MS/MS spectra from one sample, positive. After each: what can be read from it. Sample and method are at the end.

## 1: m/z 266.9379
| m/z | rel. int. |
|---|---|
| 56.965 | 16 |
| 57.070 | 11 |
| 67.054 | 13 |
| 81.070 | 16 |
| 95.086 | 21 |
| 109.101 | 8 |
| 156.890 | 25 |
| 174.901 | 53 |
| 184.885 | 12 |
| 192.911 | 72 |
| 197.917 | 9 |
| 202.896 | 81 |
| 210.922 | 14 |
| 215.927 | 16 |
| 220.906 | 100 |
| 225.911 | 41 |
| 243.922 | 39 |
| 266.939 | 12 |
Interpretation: Reads as inorganic or metal-containing ion. Retention time: 350 s.

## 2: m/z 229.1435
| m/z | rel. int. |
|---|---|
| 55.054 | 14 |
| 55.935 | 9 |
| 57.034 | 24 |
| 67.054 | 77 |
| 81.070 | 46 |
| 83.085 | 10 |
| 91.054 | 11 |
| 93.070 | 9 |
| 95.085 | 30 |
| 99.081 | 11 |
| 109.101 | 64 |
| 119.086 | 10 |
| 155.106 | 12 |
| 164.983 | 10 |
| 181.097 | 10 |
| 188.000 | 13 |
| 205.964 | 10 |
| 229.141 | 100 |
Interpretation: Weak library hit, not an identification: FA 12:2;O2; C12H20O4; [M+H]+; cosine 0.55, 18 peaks. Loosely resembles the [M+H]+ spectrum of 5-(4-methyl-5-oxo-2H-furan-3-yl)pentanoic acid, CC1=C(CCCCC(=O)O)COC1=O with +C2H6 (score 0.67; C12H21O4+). Candidate ion formulas, none certain: C12H21O4+ 0.74. Top candidate: [M+H]+ of C12H20O4. If C12H21O4+: fragment formulas: 155.106 C9H15O2+, 119.086 C9H11+, 109.101 C8H13+, 99.081 C6H11O+, 95.085 C7H11+, 93.070 C7H9+, 91.054 C7H7+, 83.085 C6H11+, 81.070 C6H9+, 67.054 C5H7+, 57.034 C3H5O+, 55.054 C4H7+. Precursor loses C6H10O4 to 83.085. Retention time: 353 s.

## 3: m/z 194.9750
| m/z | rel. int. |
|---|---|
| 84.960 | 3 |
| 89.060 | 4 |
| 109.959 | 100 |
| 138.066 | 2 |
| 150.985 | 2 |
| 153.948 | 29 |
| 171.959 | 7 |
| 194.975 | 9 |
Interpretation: Reads as inorganic or metal-containing ion. This scan alone may not settle the call. Retention time: 353 s.

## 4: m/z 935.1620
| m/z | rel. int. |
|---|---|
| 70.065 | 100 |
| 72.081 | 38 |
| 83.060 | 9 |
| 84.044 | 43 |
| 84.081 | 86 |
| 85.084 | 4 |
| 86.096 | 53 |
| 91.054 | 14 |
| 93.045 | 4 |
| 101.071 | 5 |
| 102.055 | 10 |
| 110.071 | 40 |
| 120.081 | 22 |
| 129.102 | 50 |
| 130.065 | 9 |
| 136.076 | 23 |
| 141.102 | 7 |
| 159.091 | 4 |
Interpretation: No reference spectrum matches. Formula: undetermined. Fragments with one fitting formula: 141.102 C7H13N2O+, 136.076 C8H10NO+, 130.065 C9H8N+, 129.102 C6H13N2O+, 120.081 C8H10N+, 110.071 C5H8N3+, 102.055 C4H8NO2+, 91.054 C7H7+, 86.096 C5H12N+, 84.081 C5H10N+, 84.044 C4H6NO+, 83.060 C4H7N2+, 72.081 C4H10N+, 70.065 C4H8N+. Retention time: 356 s.

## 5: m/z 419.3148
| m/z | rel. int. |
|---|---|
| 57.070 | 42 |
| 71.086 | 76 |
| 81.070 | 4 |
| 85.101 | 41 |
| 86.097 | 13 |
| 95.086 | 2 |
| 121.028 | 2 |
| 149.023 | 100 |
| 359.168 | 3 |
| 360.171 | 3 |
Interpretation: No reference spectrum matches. Formula: undetermined. Fragments with one fitting formula: 86.097 C5H12N+, 85.101 C6H13+, 71.086 C5H11+, 57.070 C4H9+. Retention time: 356 s.

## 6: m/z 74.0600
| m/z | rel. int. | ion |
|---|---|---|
| 56.050 | 63 | C3H6N+ |
| 57.034 | 21 | C3H5O+ |
| 57.045 | 5 |  |
| 57.070 | 2 |  |
| 70.065 | 2 |  |
| 74.060 | 100 | C3H8NO+ precursor |
Interpretation: Likely formula C3H7NO ([M+H]+, ion C3H8NO+). Retention time: 357 s.
Ranked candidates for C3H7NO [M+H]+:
  Aminoacetone, CC(=O)CN 0.45
  not listed 0.55

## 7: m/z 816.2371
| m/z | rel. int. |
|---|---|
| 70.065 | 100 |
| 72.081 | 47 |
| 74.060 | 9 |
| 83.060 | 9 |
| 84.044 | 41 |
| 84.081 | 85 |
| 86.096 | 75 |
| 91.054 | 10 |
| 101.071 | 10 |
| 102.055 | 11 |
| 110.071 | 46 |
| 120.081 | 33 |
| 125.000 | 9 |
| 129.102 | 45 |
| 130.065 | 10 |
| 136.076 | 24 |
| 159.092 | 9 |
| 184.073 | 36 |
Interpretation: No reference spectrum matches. Formula: undetermined. Fragments with one fitting formula: 159.092 C10H11N2+, 136.076 C8H10NO+, 130.065 C9H8N+, 129.102 C6H13N2O+, 120.081 C8H10N+, 110.071 C5H8N3+, 102.055 C4H8NO2+, 101.071 C4H9N2O+, 91.054 C7H7+, 86.096 C5H12N+, 84.081 C5H10N+, 84.044 C4H6NO+, 83.060 C4H7N2+, 74.060 C3H8NO+, 72.081 C4H10N+, 70.065 C4H8N+. Retention time: 357 s.

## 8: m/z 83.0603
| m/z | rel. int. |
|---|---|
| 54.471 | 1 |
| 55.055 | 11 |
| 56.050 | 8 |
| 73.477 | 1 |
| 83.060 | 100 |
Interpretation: Likely formula C4H6N2 ([M+H]+, ion C4H7N2+). Retention time: 357 s.

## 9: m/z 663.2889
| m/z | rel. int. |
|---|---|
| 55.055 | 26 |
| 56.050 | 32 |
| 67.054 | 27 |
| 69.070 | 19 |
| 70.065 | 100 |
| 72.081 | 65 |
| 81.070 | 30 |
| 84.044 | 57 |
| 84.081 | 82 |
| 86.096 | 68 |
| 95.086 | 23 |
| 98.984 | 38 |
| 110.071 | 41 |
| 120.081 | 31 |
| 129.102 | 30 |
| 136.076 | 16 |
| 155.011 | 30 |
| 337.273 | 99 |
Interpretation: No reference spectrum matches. Candidate ion formulas, none certain: C34H44N2NaO10+ 0.08. Fragments with one fitting formula: 136.076 C8H10NO+, 129.102 C6H13N2O+, 120.081 C8H10N+, 110.071 C5H8N3+, 95.086 C7H11+, 86.096 C5H12N+, 84.081 C5H10N+, 84.044 C4H6NO+, 81.070 C6H9+, 72.081 C4H10N+, 70.065 C4H8N+, 69.070 C5H9+, 67.054 C5H7+, 56.050 C3H6N+, 55.055 C4H7+. Retention time: 358 s.

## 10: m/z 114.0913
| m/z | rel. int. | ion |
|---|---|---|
| 55.018 | 1 | C3H3O+ |
| 55.055 | 1 | C4H7+ |
| 67.054 | 1 | C5H7+ |
| 68.050 | 3 | C4H6N+ |
| 69.070 | 7 | C5H9+ |
| 71.086 | 1 | C5H11+ |
| 72.044 | 2 | C3H6NO+ |
| 72.937 | 11 |  |
| 79.054 | 10 | C6H7+ |
| 81.996 | 2 |  |
| 86.071 | 5 |  |
| 86.096 | 1 | C5H12N+ |
| 90.948 | 2 |  |
| 91.001 | 4 |  |
| 96.081 | 8 | C6H10N+ |
| 97.065 | 3 | C6H9O+ |
| 104.082 | 1 |  |
| 114.091 | 100 | C6H12NO+ precursor |
Interpretation: Likely formula C6H11NO ([M+H]+, ion C6H12NO+). Retention time: 358 s.
Ranked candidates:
  Caprolactam, OC1=NCCCCC1 as [M+H]+ 0.34
  Aminocaproic acid, NCCCCCC(=O)O as [M+H-H2O]+ 0.04
  not listed 0.62

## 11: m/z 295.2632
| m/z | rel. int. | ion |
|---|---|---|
| 55.055 | 58 | C4H7+ |
| 57.070 | 31 | C4H9+ |
| 67.054 | 70 | C5H7+ |
| 69.070 | 89 | C5H9+ |
| 79.054 | 29 | C6H7+ |
| 81.070 | 100 | C6H9+ |
| 83.086 | 64 | C6H11+ |
| 93.070 | 43 | C7H9+ |
| 95.086 | 89 | C7H11+ |
| 97.101 | 52 | C7H13+ |
| 105.070 | 30 | C8H9+ |
| 109.101 | 39 | C8H13+ |
| 119.085 | 32 | C9H11+ |
| 121.101 | 33 | C9H13+ |
| 133.101 | 32 | C10H13+ |
| 245.226 | 70 | C18H29+ |
| 263.237 | 64 | C18H31O+ |
| 277.216 | 39 |  |
Interpretation: A weak lead: FA 18:1;O methyl ester, C19H36O3, [M+H-H2O]+. Retention time: 359 s.

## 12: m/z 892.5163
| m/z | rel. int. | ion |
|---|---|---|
| 70.065 | 100 | C4H8N+ |
| 72.081 | 38 | C4H10N+ |
| 74.060 | 9 | C3H8NO+ |
| 83.060 | 9 | C4H7N2+ |
| 84.044 | 46 | C4H6NO+ |
| 84.081 | 92 | C5H10N+ |
| 86.096 | 60 | C5H12N+ |
| 91.054 | 12 | C7H7+ |
| 101.071 | 8 | C4H9N2O+ |
| 102.055 | 10 | C4H8NO2+ |
| 103.054 | 7 | C8H7+ |
| 104.053 | 6 |  |
| 110.071 | 39 | C5H8N3+ |
| 120.081 | 35 | C8H10N+ |
| 129.102 | 49 | C6H13N2O+ |
| 130.065 | 8 | C9H8N+ |
| 136.076 | 22 | C8H10NO+ |
| 159.092 | 9 | C10H11N2+ |
Interpretation: Tentative composition C47H70N7O10+. Retention time: 360 s.

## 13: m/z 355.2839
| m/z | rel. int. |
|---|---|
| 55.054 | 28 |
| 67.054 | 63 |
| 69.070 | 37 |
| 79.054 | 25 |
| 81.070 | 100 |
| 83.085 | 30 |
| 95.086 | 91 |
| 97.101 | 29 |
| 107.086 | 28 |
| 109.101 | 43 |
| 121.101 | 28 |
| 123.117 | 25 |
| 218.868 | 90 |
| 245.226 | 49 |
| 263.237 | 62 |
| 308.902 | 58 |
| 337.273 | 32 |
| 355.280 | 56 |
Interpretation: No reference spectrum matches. Formula: undetermined. Precursor loses H2O to 337.273. Fragments with one fitting formula: 123.117 C9H15+, 121.101 C9H13+, 109.101 C8H13+, 107.086 C8H11+, 97.101 C7H13+, 95.086 C7H11+, 83.085 C6H11+, 81.070 C6H9+, 79.054 C6H7+, 69.070 C5H9+, 67.054 C5H7+, 55.054 C4H7+. Retention time: 360 s.

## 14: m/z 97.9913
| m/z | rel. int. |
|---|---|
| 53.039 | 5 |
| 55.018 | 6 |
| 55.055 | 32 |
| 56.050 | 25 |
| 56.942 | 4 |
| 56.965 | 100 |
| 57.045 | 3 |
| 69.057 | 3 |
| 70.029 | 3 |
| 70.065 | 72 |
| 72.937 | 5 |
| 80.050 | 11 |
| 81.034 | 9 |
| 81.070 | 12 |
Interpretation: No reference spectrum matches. Formula: undetermined. Retention time: 360 s.

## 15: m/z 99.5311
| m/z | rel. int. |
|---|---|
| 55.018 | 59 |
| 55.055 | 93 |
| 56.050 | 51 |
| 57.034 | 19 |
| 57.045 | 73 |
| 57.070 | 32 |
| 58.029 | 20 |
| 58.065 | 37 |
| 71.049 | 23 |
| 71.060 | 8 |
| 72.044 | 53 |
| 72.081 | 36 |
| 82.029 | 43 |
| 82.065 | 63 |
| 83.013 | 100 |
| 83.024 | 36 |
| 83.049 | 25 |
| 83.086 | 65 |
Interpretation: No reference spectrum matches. Formula: undetermined. Retention time: 360 s.

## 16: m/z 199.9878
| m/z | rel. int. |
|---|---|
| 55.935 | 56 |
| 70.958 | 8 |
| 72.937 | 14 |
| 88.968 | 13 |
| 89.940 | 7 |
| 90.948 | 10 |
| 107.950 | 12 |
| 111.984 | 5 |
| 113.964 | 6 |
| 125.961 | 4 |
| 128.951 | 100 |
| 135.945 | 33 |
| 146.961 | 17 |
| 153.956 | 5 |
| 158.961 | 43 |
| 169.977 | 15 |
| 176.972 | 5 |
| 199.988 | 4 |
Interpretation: Reads as inorganic or metal-containing ion. Retention time: 362 s.

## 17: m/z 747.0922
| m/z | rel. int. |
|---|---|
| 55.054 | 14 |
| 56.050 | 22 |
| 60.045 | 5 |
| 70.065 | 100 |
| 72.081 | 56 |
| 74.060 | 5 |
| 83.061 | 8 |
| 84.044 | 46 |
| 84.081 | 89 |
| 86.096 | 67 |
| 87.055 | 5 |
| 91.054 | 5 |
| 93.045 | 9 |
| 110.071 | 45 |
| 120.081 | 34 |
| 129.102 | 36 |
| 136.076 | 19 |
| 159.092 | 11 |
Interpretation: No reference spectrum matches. Formula: undetermined. Fragments with one fitting formula: 159.092 C10H11N2+, 136.076 C8H10NO+, 129.102 C6H13N2O+, 120.081 C8H10N+, 110.071 C5H8N3+, 93.045 C5H5N2+, 87.055 C3H7N2O+, 86.096 C5H12N+, 84.081 C5H10N+, 84.044 C4H6NO+, 83.061 C4H7N2+, 74.060 C3H8NO+, 72.081 C4H10N+, 70.065 C4H8N+, 60.045 C2H6NO+, 56.050 C3H6N+, 55.054 C4H7+. Retention time: 363 s.

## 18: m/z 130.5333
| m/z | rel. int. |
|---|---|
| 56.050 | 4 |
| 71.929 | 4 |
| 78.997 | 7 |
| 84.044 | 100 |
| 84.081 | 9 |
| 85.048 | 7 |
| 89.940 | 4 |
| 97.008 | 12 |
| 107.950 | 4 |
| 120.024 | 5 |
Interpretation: Reads as inorganic or metal-containing ion. This scan alone may not settle the call. Retention time: 363 s.

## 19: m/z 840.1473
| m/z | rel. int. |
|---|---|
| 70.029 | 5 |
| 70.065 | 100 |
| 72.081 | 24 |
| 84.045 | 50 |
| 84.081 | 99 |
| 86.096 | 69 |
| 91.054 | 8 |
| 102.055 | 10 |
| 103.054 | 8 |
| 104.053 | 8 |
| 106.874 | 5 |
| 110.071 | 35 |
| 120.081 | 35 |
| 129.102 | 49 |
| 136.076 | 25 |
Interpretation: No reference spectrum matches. Formula: undetermined. Fragments with one fitting formula: 136.076 C8H10NO+, 129.102 C6H13N2O+, 120.081 C8H10N+, 110.071 C5H8N3+, 103.054 C8H7+, 102.055 C4H8NO2+, 91.054 C7H7+, 86.096 C5H12N+, 84.081 C5H10N+, 84.045 C4H6NO+, 72.081 C4H10N+, 70.065 C4H8N+, 70.029 C3H4NO+. Retention time: 367 s.

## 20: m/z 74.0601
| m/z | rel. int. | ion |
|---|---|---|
| 56.050 | 69 | C3H6N+ |
| 57.034 | 23 | C3H5O+ |
| 57.045 | 6 |  |
| 57.070 | 3 |  |
| 74.060 | 100 | C3H8NO+ precursor |
Interpretation: Likely formula C3H7NO ([M+H]+, ion C3H8NO+). Retention time: 371 s.
Ranked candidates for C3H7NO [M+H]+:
  Aminoacetone, CC(=O)CN 0.45
  not listed 0.55

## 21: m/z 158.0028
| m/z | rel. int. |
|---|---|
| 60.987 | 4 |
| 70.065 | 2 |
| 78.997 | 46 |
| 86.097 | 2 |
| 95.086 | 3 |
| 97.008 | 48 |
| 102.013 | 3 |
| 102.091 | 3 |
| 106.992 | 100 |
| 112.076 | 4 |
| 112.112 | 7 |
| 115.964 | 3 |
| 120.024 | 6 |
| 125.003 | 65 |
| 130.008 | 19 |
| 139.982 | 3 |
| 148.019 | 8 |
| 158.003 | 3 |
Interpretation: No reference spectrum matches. Formula: undetermined. Precursor loses CO to 130.008. Retention time: 374 s.

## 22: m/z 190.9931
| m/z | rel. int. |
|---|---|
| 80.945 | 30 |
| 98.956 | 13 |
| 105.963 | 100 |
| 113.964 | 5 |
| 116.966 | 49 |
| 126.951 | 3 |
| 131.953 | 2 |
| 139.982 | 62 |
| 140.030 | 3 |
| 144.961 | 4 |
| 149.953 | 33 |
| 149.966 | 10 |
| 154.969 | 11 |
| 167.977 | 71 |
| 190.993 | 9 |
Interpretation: Reads as inorganic or metal-containing ion. Retention time: 375 s.

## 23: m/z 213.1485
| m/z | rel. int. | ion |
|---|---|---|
| 55.055 | 25 | C4H7+ |
| 57.070 | 12 | C4H9+ |
| 67.054 | 19 | C5H7+ |
| 69.070 | 25 | C5H9+ |
| 70.065 | 10 |  |
| 79.054 | 16 | C6H7+ |
| 81.070 | 32 | C6H9+ |
| 83.086 | 18 | C6H11+ |
| 88.076 | 100 |  |
| 91.054 | 10 | C7H7+ |
| 93.070 | 27 | C7H9+ |
| 95.086 | 22 | C7H11+ |
| 97.101 | 10 | C7H13+ |
| 107.085 | 19 | C8H11+ |
| 121.101 | 12 | C9H13+ |
| 127.969 | 11 |  |
| 135.117 | 15 | C10H15+ |
| 143.982 | 9 |  |
Interpretation: Ion formula C12H21O3+; adduct and structure open. Retention time: 380 s.

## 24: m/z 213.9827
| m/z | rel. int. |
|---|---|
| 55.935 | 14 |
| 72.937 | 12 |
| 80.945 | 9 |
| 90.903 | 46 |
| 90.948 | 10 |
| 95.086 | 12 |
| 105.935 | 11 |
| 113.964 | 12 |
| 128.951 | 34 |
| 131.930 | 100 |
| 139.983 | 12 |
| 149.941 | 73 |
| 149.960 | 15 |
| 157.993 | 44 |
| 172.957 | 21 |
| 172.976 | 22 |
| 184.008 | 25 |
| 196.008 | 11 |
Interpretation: Reads as inorganic or metal-containing ion. Retention time: 383 s.

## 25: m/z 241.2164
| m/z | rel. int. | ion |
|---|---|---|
| 55.055 | 58 | C4H7+ |
| 57.070 | 61 | C4H9+ |
| 67.054 | 74 | C5H7+ |
| 69.070 | 66 | C5H9+ |
| 79.054 | 53 | C6H7+ |
| 81.070 | 80 | C6H9+ |
| 83.085 | 40 | C6H11+ |
| 93.070 | 54 | C7H9+ |
| 95.085 | 63 | C7H11+ |
| 107.086 | 48 | C8H11+ |
| 109.101 | 41 | C8H13+ |
| 121.101 | 55 | C9H13+ |
| 135.117 | 26 |  |
| 176.933 | 39 |  |
| 194.944 | 100 |  |
| 217.959 | 68 |  |
| 223.170 | 39 |  |
| 241.216 | 76 | C15H29O2+ precursor |
Interpretation: Ion formula C15H29O2+; adduct and structure open. Retention time: 383 s.

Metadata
Sample origin: Mus musculus
Acquired on: Q Exactive
Preparation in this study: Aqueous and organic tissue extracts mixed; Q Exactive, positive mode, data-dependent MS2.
Method: Q Exactive, positive mode, ddMS2
Extract: aqueous and organic extracts mixed
Material: oesophagus tissue
Project: Mice GIMap Oesophagus Positive
Accession: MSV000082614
